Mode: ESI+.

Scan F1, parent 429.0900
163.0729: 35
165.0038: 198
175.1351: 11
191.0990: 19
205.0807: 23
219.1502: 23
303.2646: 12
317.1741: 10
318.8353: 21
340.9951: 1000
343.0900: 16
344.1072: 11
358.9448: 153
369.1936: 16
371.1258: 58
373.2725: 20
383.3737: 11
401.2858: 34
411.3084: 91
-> Reads as siloxane background ion. A better scan would help confirm this. Eluted at 762 s.

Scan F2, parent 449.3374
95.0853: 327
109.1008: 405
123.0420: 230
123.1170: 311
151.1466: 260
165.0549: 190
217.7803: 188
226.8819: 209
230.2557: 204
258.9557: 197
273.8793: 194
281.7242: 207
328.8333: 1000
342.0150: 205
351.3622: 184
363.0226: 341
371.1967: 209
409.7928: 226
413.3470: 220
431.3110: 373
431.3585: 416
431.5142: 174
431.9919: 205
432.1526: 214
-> Tentative composition C26H45N2O4+. A better scan would help confirm this. Eluted at 763 s.

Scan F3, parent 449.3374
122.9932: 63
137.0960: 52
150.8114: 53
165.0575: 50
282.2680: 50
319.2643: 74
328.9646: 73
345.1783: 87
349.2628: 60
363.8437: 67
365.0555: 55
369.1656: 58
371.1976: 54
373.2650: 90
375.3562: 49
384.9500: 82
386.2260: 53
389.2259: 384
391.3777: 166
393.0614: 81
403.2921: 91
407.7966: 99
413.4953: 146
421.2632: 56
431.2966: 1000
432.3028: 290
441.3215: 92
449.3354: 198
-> Tentative composition C26H45N2O4+. A better scan would help confirm this. Much of the strong signal is not assigned to this ion. Eluted at 764 s.

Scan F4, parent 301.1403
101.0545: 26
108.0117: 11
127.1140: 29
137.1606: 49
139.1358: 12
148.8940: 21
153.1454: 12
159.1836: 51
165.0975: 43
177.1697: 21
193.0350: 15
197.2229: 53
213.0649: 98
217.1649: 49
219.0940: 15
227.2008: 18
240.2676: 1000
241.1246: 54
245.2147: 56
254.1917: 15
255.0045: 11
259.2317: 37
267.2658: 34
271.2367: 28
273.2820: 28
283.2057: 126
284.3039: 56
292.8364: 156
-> Tentative composition C16H22NaO4+. A better scan would help confirm this. Much of the strong signal is not assigned to this ion. Eluted at 766 s.

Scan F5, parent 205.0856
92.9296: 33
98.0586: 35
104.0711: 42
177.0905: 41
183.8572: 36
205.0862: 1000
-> Tentative composition C12H13O3+. Eluted at 766 s.

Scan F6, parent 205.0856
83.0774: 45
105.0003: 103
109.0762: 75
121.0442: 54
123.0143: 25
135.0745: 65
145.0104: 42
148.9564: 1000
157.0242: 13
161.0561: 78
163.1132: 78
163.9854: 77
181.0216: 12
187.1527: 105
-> Tentative composition C12H13O3+. A better scan would help confirm this. Much of the strong signal is not assigned to this ion. Eluted at 767 s.

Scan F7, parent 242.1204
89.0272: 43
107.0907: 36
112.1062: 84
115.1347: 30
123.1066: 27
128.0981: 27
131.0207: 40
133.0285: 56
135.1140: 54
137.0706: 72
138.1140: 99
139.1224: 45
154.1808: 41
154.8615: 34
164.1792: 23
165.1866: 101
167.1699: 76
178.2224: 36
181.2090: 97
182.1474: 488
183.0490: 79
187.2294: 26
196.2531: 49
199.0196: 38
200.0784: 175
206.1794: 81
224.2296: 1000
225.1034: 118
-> Tentative composition C12H20NO2S+. A better scan would help confirm this. Much of the strong signal is not assigned to this ion. Eluted at 770 s.

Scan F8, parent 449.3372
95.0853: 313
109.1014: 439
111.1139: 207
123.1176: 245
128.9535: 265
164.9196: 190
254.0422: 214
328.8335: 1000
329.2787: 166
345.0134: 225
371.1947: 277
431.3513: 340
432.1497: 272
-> Tentative composition C26H45N2O4+. A better scan would help confirm this. Eluted at 777 s.

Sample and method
Species: Homo sapiens
MS platform: LTQ Velos ETD
Material: blood plasma
Method: LC-MS/MS lipidomics, positive mode
Clinical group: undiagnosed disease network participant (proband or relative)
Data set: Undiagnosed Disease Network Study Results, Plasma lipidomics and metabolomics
